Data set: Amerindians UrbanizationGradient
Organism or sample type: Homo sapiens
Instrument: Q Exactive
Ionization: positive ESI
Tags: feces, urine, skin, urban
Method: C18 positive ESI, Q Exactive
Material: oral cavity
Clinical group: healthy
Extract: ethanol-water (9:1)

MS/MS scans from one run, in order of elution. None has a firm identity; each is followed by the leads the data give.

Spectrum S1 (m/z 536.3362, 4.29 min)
**Major [>25%]** 184.073 [C5H15NO4P+]	104.107 [C5H14NO+]
**Minor [<25%]** 518.324 [C26H49NO7P+ (H2O lost)]	86.097 [C5H12N+]	125.000 [C2H6O4P+]	60.081	125.096	500.313	185.077	107.085	83.086	81.070	189.112	95.086	519.327	93.070	419.240	227.128	217.143	245.138	309.168	193.121	143.107	335.184	67.055	97.101	387.236	311.127
-> Tentatively the lipid LPC 18:2;O (C26H50NO8P, [M+H]+). Estimated probability 0.79.

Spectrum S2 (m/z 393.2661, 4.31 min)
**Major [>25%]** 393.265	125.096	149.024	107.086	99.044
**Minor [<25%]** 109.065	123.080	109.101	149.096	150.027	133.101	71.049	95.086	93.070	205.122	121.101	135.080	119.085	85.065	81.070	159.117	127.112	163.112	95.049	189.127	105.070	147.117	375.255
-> Precursor loses H2O to 375.255. Candidate ion formulas, none certain: C20H41O5S+ (score 0.87, explains 95%). If right, neutral C20H40O5S, [M+H]+. If C20H41O5S+: peaks explained: 375.255 C20H39O4S+, 205.122 C13H17O2+, 189.127 C13H17O+, 163.112 C11H15O+, 159.117 C12H15+, 149.096 C10H13O+, 147.117 C11H15+, 135.080 C9H11O+, 127.112 C8H15O+, 119.085 C9H11+, 109.101 C8H13+, 109.065 C7H9O+, 107.086 C8H11+, 105.070 C8H9+, 99.044 C5H7O2+, 95.086 C7H11+, 95.049 C6H7O+, 93.070 C7H9+, 85.065 C5H9O+, 81.070 C6H9+, 71.049 C4H7O+. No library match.

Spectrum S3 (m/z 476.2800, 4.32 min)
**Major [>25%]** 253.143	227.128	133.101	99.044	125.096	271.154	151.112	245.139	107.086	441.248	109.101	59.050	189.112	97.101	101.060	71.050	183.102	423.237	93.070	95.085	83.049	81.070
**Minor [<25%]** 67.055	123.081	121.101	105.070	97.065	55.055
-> Fragments with one fitting formula: 151.112 C10H15O+, 109.101 C8H13+, 107.086 C8H11+, 105.070 C8H9+, 101.060 C5H9O2+, 99.044 C5H7O2+, 97.101 C7H13+, 97.065 C6H9O+, 95.085 C7H11+, 93.070 C7H9+, 83.049 C5H7O+, 81.070 C6H9+, 71.050 C4H7O+, 67.055 C5H7+, 59.050 C3H7O+, 55.055 C4H7+. No formula scored well. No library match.

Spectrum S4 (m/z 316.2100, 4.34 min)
**Major [>25%]** 93.070 [C7H9+]	111.081 [C7H11O+]
**Minor [<25%]** 127.075 [C7H11O2+ (C9H19NO3 lost)]	81.070 [C6H9+]	95.086 [C7H11+]	109.101 [C8H13+]	91.054 [C7H7+]	83.086 [C6H11+]	67.055 [C5H7+]	107.086 [C8H11+]	109.065 [C7H9O+]	95.049 [C6H7O+]	85.065 [C5H9O+]	133.102	69.070 [C5H9+]	107.049 [C7H7O+]	121.101	119.086 [C9H11+ (C7H19NO5 lost)]	173.118 [C9H17O3+ (C7H13NO2 lost)]	155.107 [C9H15O2+ (C7H15NO3 lost)]	55.055 [C4H7+]	71.086 [C5H11+]	131.086 [C10H11+ (C6H19NO5 lost)]	125.096	145.101 [C11H13+ (C5H17NO5 lost)]	97.102 [C7H13+]	99.081 [C6H11O+]	55.018 [C3H3O+]
-> Likely formula C16H26O5 ([M+NH4]+, ion C16H30NO5+). This scan alone may not settle the call. Estimated probability 0.80.

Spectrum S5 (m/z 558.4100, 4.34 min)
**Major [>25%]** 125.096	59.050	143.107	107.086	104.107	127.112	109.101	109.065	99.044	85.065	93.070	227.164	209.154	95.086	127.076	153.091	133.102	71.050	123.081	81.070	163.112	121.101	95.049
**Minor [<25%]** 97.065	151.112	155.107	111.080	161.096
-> Fragments with one fitting formula: 163.112 C11H15O+, 151.112 C10H15O+, 143.107 C8H15O2+, 127.112 C8H15O+, 127.076 C7H11O2+, 109.101 C8H13+, 109.065 C7H9O+, 107.086 C8H11+, 104.107 C5H14NO+, 99.044 C5H7O2+, 97.065 C6H9O+, 95.086 C7H11+, 95.049 C6H7O+, 93.070 C7H9+, 85.065 C5H9O+, 81.070 C6H9+, 71.050 C4H7O+, 59.050 C3H7O+. Possible markers: 104.107 (choline). No formula scored well. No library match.

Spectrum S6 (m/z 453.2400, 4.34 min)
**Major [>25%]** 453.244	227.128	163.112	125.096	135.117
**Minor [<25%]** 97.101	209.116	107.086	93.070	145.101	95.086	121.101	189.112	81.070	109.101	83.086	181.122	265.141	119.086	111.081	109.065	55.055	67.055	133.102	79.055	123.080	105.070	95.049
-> Fragments with one fitting formula: 163.112 C11H15O+, 145.101 C11H13+, 135.117 C10H15+, 119.086 C9H11+, 111.081 C7H11O+, 109.101 C8H13+, 107.086 C8H11+, 105.070 C8H9+, 97.101 C7H13+, 95.086 C7H11+, 93.070 C7H9+, 83.086 C6H11+, 81.070 C6H9+, 79.055 C6H7+, 67.055 C5H7+, 55.055 C4H7+. Candidate ion formulas, none certain: C26H33N2O5+ (score 0.09, explains 91%). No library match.

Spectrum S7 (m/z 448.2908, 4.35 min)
**Major [>25%]** 245.138 [C12H21O5+]	227.128 [C12H19O4+]	413.254 [C22H37O7+ (H2O + NH3 lost)]	243.159 [C13H23O4+]	189.112 [C9H17O4+]	125.096	133.065 [C9H9O+]	123.117 [C9H15+]	187.133 [C10H19O3+]	97.101 [C7H13+]
**Minor [<25%]** 133.101	81.070 [C6H9+]	107.086 [C8H11+]	93.070 [C7H9+]	83.086 [C6H11+]	95.085 [C7H11+]	109.101 [C8H13+]	171.102 [C9H15O3+]	71.050 [C4H7O+]	67.055 [C5H7+]	135.080 [C9H11O+]	99.044 [C5H7O2+]	134.068	151.112 [C10H15O+]	83.049 [C5H7O+]	121.101	261.146	55.055 [C4H7+]
-> Tentative composition C22H42NO8+.

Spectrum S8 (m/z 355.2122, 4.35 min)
**Major [>25%]** 167.107 [C10H15O2+ (C9H16O4 lost)]	107.086 [C8H11+]
**Minor [<25%]** 149.096 [C10H13O+]	189.112 [C9H17O4+ (C10H14O2 lost)]	125.096	121.101	93.070 [C7H9+]	97.101 [C7H13+]	81.070 [C6H9+]	95.086 [C7H11+]	168.111	83.086	109.101	153.091	67.055	105.070	171.102	135.080	55.055	79.054	108.089	109.065	133.101	123.081	69.070	99.081	147.117	139.112
-> Likely formula C19H30O6 ([M+H]+, ion C19H31O6+). Estimated probability 0.89.

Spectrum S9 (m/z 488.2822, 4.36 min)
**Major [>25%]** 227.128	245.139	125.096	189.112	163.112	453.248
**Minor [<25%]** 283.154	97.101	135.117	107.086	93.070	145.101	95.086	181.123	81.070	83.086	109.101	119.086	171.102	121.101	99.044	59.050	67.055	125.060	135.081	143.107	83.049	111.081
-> Fragments with one fitting formula: 171.102 C9H15O3+, 163.112 C11H15O+, 145.101 C11H13+, 135.117 C10H15+, 119.086 C9H11+, 109.101 C8H13+, 107.086 C8H11+, 99.044 C5H7O2+, 97.101 C7H13+, 95.086 C7H11+, 93.070 C7H9+, 83.086 C6H11+, 81.070 C6H9+, 67.055 C5H7+, 59.050 C3H7O+. No formula scored well. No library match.

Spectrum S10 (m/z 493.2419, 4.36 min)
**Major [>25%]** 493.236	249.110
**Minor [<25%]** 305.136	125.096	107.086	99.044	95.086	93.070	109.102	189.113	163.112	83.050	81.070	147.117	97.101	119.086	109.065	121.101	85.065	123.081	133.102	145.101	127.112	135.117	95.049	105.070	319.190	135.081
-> Fragments with one fitting formula: 163.112 C11H15O+, 147.117 C11H15+, 145.101 C11H13+, 135.117 C10H15+, 135.081 C9H11O+, 127.112 C8H15O+, 119.086 C9H11+, 109.102 C8H13+, 109.065 C7H9O+, 107.086 C8H11+, 105.070 C8H9+, 99.044 C5H7O2+, 97.101 C7H13+, 95.086 C7H11+, 95.049 C6H7O+, 93.070 C7H9+, 85.065 C5H9O+, 83.050 C5H7O+, 81.070 C6H9+. Candidate ion formulas, none certain: C24H38NaO9+ (score 0.11, explains 100%). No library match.

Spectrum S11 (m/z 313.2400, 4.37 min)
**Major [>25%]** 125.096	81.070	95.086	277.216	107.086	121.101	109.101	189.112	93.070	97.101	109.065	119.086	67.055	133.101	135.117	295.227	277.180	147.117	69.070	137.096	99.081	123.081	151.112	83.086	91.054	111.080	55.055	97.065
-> Fragments with one fitting formula: 135.117 C10H15+, 109.101 C8H13+, 109.065 C7H9O+, 107.086 C8H11+, 99.081 C6H11O+, 97.101 C7H13+, 97.065 C6H9O+, 95.086 C7H11+, 93.070 C7H9+, 91.054 C7H7+, 83.086 C6H11+, 81.070 C6H9+, 69.070 C5H9+, 67.055 C5H7+, 55.055 C4H7+. Possible markers: 91.054 (benzyl or tropylium). No formula scored well. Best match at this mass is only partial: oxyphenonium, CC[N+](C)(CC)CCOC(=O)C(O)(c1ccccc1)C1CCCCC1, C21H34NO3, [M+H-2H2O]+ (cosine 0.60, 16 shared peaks).

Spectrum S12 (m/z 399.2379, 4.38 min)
**Major [>25%]** 109.101 [C8H13+]	125.096	67.055 [C5H7+]	97.101 [C7H13+]	399.241 [precursor]	189.112 [C9H17O4+]	227.128 [C12H19O4+ (C9H16O3 lost)]
**Minor [<25%]** 83.086 [C6H11+]	173.118 [C9H17O3+]	107.086 [C8H11+]	55.055 [C4H7+]	81.070 [C6H9+]	95.086 [C7H11+]	99.044 [C5H7O2+]	93.070 [C7H9+]	71.050 [C4H7O+]	119.086 [C9H11+]	155.106 [C9H15O2+]	111.081 [C7H11O+]	135.081 [C9H11O+]	69.034 [C4H5O+]	79.055 [C6H7+]	123.080	171.102 [C9H15O3+]	153.091 [C9H13O2+]	137.097 [C9H13O+]	209.117 [C12H17O3+ (C9H18O4 lost)]	143.107 [C8H15O2+]
-> Tentative composition C21H35O7+. This scan alone may not settle the call. Estimated probability 0.72.

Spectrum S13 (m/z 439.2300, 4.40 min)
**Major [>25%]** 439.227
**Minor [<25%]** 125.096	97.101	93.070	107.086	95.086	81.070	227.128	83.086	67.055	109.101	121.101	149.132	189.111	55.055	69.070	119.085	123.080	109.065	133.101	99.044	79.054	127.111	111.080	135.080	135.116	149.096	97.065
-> Fragments with one fitting formula: 149.132 C11H17+, 135.116 C10H15+, 119.085 C9H11+, 109.101 C8H13+, 107.086 C8H11+, 97.101 C7H13+, 95.086 C7H11+, 93.070 C7H9+, 83.086 C6H11+, 81.070 C6H9+, 79.054 C6H7+, 69.070 C5H9+, 67.055 C5H7+, 55.055 C4H7+. Candidate ion formulas, none certain: C21H36NaO8+ (score 0.13, explains 96%). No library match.

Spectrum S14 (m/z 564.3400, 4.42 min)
**Major [>25%]** 125.096	227.128 [C12H19O4+]	189.112 [C9H17O4+]	83.086 [C6H11+]	213.112 [C11H17O4+]	175.097 [C8H15O4+]	97.101 [C7H13+]	111.081 [C7H11O+]	245.138 [C12H21O5+]	143.070 [C7H11O3+]	373.222 [C19H33O7+ (C8H17NO4 lost)]	359.207 [C18H31O7+]	341.196 [C18H29O6+]	231.123 [C11H19O5+]	387.197	355.212 [C19H31O6+]	369.228 [C20H33O6+ (C7H17NO5 lost)]	401.217 [C20H33O8+ (C7H17NO3 lost)]
**Minor [<25%]** 529.300 [C27H45O10+ (H2O + NH3 lost)]	511.291 [C27H43O9+ (2 H2O + NH3 lost)]	55.055 [C4H7+]	157.086 [C8H13O3+]	129.091 [C7H13O2+]	69.070 [C5H9+]	107.086 [C8H11+]	199.096 [C10H15O4+]	387.248	153.091 [C9H13O2+]
-> Tentative composition C27H50NO11+.

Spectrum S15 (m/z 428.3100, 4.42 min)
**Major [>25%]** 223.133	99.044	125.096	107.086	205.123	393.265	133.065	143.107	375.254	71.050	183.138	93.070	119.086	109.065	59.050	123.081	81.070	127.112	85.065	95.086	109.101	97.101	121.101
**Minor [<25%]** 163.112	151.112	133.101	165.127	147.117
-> Fragments with one fitting formula: 165.127 C11H17O+, 163.112 C11H15O+, 151.112 C10H15O+, 147.117 C11H15+, 143.107 C8H15O2+, 127.112 C8H15O+, 119.086 C9H11+, 109.101 C8H13+, 109.065 C7H9O+, 107.086 C8H11+, 99.044 C5H7O2+, 97.101 C7H13+, 95.086 C7H11+, 93.070 C7H9+, 85.065 C5H9O+, 81.070 C6H9+, 71.050 C4H7O+, 59.050 C3H7O+. No formula scored well. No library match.

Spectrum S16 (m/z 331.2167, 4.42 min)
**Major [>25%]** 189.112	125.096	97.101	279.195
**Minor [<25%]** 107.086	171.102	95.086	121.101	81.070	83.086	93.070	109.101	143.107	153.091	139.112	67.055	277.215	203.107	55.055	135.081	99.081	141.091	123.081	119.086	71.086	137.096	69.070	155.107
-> Fragments with one fitting formula: 155.107 C9H15O2+, 143.107 C8H15O2+, 141.091 C8H13O2+, 139.112 C9H15O+, 137.096 C9H13O+, 119.086 C9H11+, 109.101 C8H13+, 107.086 C8H11+, 99.081 C6H11O+, 97.101 C7H13+, 95.086 C7H11+, 93.070 C7H9+, 83.086 C6H11+, 81.070 C6H9+, 71.086 C5H11+, 69.070 C5H9+, 67.055 C5H7+, 55.055 C4H7+. No formula scored well. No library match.

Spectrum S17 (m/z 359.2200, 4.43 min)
**Major [>25%]** 359.220 [precursor]	177.164 [C13H21+ (C7H11NaO4 lost)]	95.086 [C7H11+]	125.096	107.086 [C8H11+]	109.101 [C8H13+]
**Minor [<25%]** 121.101	81.070 [C6H9+]	99.044 [C5H7O2+]	93.070 [C7H9+]	277.216 [C18H29O2+ (C2H3NaO2 lost)]	123.080	109.065 [C7H9O+]	147.117 [C11H15+]	111.080 [C7H11O+]	119.086 [C9H11+]	69.070 [C5H9+]	97.065 [C6H9O+]	133.102	83.049 [C5H7O+]	71.049 [C4H7O+]	149.096 [C10H13O+]	137.096 [C9H13O+]	149.133 [C11H17+]	135.117 [C10H15+]	135.081 [C9H11O+]	55.055 [C4H7+]	79.054 [C6H7+]
-> Tentative composition C20H32NaO4+. Estimated probability 0.63.

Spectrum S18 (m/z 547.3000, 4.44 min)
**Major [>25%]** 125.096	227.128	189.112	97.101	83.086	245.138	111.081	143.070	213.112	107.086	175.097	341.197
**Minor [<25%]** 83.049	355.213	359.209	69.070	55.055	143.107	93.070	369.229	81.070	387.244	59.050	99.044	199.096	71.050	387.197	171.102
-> Fragments with one fitting formula: 171.102 C9H15O3+, 143.070 C7H11O3+, 111.081 C7H11O+, 107.086 C8H11+, 99.044 C5H7O2+, 97.101 C7H13+, 93.070 C7H9+, 83.086 C6H11+, 83.049 C5H7O+, 81.070 C6H9+, 71.050 C4H7O+, 69.070 C5H9+, 59.050 C3H7O+, 55.055 C4H7+. Candidate ion formulas, none certain: C29H43N2O8+ (score 0.12, explains 100%). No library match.

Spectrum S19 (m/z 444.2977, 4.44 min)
**Major [>25%]** 59.050 [C3H7O+]
**Minor [<25%]** 93.070 [C7H9+]	99.044 [C5H7O2+]	133.101	125.096	107.086 [C8H11+]	81.070 [C6H9+]	71.049 [C4H7O+]	83.049 [C5H7O+]	95.086 [C7H11+]	147.117 [C11H15+]	151.112 [C10H15O+]	85.065 [C5H9O+]	109.101 [C8H13+]	97.065 [C6H9O+]	149.096 [C10H13O+]	165.127 [C11H17O+]	123.081	109.065 [C7H9O+]	97.101 [C7H13+]	121.101	105.070	119.086	95.049	227.127	127.076	55.055	127.112
-> Likely formula C23H38O7 ([M+NH4]+, ion C23H42NO7+). This scan alone may not settle the call. Estimated probability 0.86.
